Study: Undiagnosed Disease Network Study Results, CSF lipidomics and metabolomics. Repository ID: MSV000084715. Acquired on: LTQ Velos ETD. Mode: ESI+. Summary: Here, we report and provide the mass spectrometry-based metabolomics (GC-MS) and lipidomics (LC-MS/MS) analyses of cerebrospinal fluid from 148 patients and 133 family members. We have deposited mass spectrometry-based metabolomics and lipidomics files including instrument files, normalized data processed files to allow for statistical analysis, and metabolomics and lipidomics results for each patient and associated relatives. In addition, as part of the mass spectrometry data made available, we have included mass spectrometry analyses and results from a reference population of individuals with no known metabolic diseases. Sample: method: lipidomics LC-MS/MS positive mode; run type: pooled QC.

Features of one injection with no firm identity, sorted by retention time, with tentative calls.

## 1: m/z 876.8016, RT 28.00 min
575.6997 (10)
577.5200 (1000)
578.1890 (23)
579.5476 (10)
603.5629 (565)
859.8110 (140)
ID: Tentative composition C55H106NO6+.
Peak formulas, by exact mass: 577.5200 C37H69O4+

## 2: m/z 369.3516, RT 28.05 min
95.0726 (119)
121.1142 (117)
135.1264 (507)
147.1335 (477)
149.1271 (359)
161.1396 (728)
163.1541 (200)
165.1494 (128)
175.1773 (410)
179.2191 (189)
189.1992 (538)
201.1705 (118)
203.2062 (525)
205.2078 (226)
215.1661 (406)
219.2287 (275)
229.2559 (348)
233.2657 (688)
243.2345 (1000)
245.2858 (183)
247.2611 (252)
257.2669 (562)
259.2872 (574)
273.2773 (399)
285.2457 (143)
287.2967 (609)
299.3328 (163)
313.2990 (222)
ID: Tentative composition C27H45+. This scan alone may not settle the call. Some main peaks are unassigned, so the spectrum may be mixed.

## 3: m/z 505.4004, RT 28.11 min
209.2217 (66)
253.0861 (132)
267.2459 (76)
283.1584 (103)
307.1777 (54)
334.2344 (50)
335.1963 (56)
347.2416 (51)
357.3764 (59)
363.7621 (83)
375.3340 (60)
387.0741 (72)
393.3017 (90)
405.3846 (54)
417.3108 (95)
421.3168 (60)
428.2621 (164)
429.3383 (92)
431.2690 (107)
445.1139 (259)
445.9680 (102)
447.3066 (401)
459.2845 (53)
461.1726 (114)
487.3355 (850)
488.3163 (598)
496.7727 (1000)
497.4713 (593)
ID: Tentative composition C30H53N2O4+. This scan alone may not settle the call. Some main peaks are unassigned, so the spectrum may be mixed.

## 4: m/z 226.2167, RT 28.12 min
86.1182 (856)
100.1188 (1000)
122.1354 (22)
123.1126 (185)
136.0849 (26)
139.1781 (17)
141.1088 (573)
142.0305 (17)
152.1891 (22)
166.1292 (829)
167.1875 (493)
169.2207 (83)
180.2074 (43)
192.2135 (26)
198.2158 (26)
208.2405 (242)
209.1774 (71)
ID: Tentative composition C14H28NO+. This scan alone may not settle the call. Some main peaks are unassigned, so the spectrum may be mixed.

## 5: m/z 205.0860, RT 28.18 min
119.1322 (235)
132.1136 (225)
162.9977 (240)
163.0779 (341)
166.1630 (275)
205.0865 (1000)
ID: Tentative composition C12H13O3+. This scan alone may not settle the call.

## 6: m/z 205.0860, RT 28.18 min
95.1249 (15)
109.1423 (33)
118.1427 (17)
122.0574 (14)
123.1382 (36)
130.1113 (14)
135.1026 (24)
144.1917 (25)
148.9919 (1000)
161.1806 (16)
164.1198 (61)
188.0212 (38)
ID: Tentative composition C12H13O3+. This scan alone may not settle the call. Some main peaks are unassigned, so the spectrum may be mixed.

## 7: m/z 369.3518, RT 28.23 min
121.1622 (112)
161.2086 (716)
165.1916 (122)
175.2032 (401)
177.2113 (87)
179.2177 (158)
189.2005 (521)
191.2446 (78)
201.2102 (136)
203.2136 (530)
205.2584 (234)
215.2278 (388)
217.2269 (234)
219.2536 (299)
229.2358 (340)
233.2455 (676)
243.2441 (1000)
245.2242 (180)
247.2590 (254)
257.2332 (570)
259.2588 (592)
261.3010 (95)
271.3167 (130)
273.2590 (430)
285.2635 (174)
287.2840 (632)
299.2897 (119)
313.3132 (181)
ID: Composition C27H45+; not identified further. This scan alone may not settle the call. Some main peaks are unassigned, so the spectrum may be mixed.

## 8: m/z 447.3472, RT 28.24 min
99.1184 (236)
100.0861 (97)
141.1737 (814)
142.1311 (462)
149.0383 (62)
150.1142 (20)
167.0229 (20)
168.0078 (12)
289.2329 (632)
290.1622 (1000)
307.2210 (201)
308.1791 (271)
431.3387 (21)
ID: Tentative composition C28H47O4+. This scan alone may not settle the call. Some main peaks are unassigned, so the spectrum may be mixed.
